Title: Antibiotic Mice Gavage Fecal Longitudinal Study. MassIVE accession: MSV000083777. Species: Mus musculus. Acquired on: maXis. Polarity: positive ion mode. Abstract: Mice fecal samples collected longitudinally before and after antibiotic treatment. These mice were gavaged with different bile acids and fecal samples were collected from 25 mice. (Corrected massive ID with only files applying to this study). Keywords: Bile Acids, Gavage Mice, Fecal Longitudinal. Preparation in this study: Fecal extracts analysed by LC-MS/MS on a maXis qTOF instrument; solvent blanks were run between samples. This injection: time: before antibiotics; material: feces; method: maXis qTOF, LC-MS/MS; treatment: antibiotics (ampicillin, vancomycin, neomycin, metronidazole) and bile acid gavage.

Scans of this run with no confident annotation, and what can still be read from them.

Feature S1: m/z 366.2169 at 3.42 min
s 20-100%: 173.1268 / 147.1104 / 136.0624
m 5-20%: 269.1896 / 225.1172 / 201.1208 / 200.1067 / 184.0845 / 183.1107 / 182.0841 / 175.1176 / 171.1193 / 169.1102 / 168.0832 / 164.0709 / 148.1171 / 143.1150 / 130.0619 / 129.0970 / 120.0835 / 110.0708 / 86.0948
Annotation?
Tentative composition C22H28N3O2+.

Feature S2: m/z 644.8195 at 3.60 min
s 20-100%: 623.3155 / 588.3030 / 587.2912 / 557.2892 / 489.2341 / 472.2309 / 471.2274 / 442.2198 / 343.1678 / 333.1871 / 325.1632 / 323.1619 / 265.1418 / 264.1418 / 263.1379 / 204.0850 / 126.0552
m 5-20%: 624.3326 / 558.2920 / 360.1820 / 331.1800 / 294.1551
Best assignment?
By mass alone: 126.0552 C6H8NO2+.

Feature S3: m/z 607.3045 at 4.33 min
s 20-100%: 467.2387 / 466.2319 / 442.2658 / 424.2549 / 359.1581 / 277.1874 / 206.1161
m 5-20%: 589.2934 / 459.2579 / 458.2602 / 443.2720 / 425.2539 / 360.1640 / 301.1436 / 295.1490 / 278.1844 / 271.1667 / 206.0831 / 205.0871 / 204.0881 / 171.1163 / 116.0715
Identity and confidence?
Mass differences fit H2O to 589.2934. By mass alone: 171.1163 C13H15+, 116.0715 C5H10NO2+.

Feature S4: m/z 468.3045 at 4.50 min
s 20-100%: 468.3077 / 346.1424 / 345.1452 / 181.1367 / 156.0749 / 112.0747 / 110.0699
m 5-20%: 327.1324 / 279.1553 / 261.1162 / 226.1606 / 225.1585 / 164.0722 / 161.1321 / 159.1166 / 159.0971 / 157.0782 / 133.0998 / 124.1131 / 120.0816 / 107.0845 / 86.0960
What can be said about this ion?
Tentative composition C24H42N3O6+. A better scan would help confirm this.

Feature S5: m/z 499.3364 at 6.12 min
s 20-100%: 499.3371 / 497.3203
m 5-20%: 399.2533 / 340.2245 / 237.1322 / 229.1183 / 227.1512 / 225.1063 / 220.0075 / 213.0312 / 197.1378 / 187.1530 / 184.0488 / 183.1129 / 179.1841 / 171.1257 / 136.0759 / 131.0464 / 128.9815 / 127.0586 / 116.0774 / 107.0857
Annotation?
By mass alone: 136.0759 C8H10NO+, 107.0857 C8H11+.

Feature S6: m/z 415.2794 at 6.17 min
s 20-100%: 415.2796 [precursor] / 357.2779 / 247.1712 / 221.1511 [C12H22NaO2+] / 161.1287 / 159.1165 [C12H15+] / 149.1297 / 135.1167 [C10H15+] / 133.1024 / 119.0854 [C9H11+] / 109.1001 [C8H13+] / 107.0838
m 5-20%: 217.1899 / 215.1719 / 201.1610 / 195.1392 / 175.1468 [C13H19+] / 173.1326 [C13H17+] / 147.1164 [C11H15+] / 134.1019 / 121.1013 [C9H13+] / 95.0853 [C7H11+]
Best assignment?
Tentative composition C24H40NaO4+.

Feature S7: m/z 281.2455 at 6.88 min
s 20-100%: 119.0857 [C9H11+] / 109.1009 [C8H13+] / 107.0844 [C8H11+] / 105.0702 [C8H9+] / 95.0846 [C7H11+] / 93.0702 [C7H9+] / 91.0533 [C7H7+] / 81.0709
m 5-20%: 170.1156 / 147.1117 / 137.0987 / 135.1149 / 133.1006 [C10H13+] / 131.0837 / 115.0552 / 111.0805 [C7H11O+] / 108.0577 / 97.0615 / 96.0901 / 93.0545 / 83.0756 / 79.0532 [C6H7+]
What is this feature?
Tentatively the lipid FA 18:2 (C18H32O2, [M+H]+).

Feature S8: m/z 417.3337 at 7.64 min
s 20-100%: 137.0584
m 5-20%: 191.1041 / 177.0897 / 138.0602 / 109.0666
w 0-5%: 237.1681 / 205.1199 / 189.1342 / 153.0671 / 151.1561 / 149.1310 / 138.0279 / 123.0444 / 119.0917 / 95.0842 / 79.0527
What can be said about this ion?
The ion is C27H45O3+. A better scan would help confirm this.

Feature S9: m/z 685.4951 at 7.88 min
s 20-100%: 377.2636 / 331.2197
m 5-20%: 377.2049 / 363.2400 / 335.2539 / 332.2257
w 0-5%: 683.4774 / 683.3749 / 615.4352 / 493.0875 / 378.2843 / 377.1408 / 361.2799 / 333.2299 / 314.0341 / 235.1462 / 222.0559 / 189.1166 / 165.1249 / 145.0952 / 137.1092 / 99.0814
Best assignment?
Tentative formulas, best first: C35H70N2NaO9+ (score 0.12, explains 83%).
